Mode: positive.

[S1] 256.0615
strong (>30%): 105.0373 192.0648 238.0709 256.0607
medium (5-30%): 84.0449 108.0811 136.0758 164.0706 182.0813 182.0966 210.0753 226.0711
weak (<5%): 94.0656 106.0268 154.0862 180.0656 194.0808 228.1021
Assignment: Fragments with one fitting formula: 84.0449 C4H6NO+. Elutes at 6.0 min.

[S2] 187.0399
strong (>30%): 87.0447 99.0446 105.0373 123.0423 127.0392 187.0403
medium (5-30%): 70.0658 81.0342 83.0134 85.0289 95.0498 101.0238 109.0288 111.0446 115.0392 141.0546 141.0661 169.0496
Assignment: Fragments with one fitting formula: 141.0661 C6H9N2O2+, 111.0446 C6H7O2+, 109.0288 C6H5O2+, 81.0342 C5H5O+, 70.0658 C4H8N+. Often a marker: 70.0658 (proline immonium); isomers are possible. Elutes at 6.0 min.

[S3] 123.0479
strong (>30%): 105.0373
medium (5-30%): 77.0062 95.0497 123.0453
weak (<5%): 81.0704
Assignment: [M+H]+ of C4H10O2S; a weak lead is Thiodiglycol, OCCSCCO or something close to it. Likely class: Sulfenyl compounds. Estimated probability 0.53. Elutes at 6.0 min.
Peak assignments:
  77.0062 C2H5OS+ (C2H6O lost)
  105.0373 C4H9OS+ (H2O lost)
Ranked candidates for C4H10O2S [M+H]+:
  Thiodiglycol, OCCSCCO: 48%
  something else: 52%

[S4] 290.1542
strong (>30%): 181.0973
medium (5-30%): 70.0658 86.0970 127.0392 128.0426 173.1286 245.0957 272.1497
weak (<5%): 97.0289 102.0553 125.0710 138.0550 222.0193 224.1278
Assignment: Ion formula probably C12H24N3O3S+. Estimated probability 0.62. Elutes at 6.0 min.
Peak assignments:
  70.0658 C4H8N+
  86.0970 C5H12N+
  125.0710 C6H9N2O+
  127.0392 C6H7O3+
  173.1286 C8H17N2O2+
  181.0973 C9H13N2O2+
  245.0957 C10H17N2O3S+ (C2H7N lost)

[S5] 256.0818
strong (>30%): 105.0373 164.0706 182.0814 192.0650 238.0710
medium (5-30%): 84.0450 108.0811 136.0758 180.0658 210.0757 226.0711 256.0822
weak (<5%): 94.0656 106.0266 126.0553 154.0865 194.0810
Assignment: Composition C11H14NO6+; not identified further. Likely class: Carboxylic acids and derivatives. Estimated probability 0.99. Elutes at 6.0 min.
Peak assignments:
  84.0450 C4H6NO+
  108.0811 C7H10N+
  136.0758 C8H10NO+
  164.0706 C9H10NO2+ (C2H4O4 lost)
  180.0658 C9H10NO3+ (C2H4O3 lost)
  182.0814 C9H12NO3+ (C2H2O3 lost)
  210.0757 C10H12NO4+ (CH2O2 lost)
  226.0711 C10H12NO5+ (CH2O lost)
  238.0710 C11H12NO5+ (H2O lost)
  256.0822 C11H14NO6+ (precursor)

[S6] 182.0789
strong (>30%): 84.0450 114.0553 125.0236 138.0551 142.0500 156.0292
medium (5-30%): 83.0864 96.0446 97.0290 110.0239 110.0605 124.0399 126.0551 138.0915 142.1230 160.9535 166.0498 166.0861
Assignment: Composition C7H13NNaO3+; not identified further. Another ion of the same compound would help confirm this. Elutes at 6.1 min.

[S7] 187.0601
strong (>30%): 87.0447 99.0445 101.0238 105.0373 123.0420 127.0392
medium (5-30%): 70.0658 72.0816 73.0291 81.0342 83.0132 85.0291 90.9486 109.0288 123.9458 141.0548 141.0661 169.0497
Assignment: Neutral losses: H2O to 169.0497, CH2O2 to 141.0548, C2H4O2 to 127.0392. Fragments with one fitting formula: 141.0661 C6H9N2O2+, 141.0548 C7H9O3+, 127.0392 C6H7O3+, 109.0288 C6H5O2+, 101.0238 C4H5O3+, 99.0445 C5H7O2+, 87.0447 C4H7O2+, 85.0291 C4H5O2+, 83.0132 C4H3O2+, 81.0342 C5H5O+, 73.0291 C3H5O2+. Elutes at 6.1 min.

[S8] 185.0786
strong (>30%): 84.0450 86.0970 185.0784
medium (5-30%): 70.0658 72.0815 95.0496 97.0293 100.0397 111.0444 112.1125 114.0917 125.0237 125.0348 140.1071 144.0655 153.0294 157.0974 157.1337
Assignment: Fragments with one fitting formula: 144.0655 C6H10NO3+, 125.0348 C5H5N2O2+, 125.0237 C6H5O3+, 111.0444 C6H7O2+. Elutes at 6.1 min.

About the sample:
Source given for the study: Streptomyces
Mass spectrometer: Q Exactive
Study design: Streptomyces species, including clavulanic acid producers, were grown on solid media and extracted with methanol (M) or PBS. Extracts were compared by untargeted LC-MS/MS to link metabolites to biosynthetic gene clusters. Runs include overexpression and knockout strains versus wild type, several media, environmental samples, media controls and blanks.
Run details: genotype: wild type; extract: methanol
Title: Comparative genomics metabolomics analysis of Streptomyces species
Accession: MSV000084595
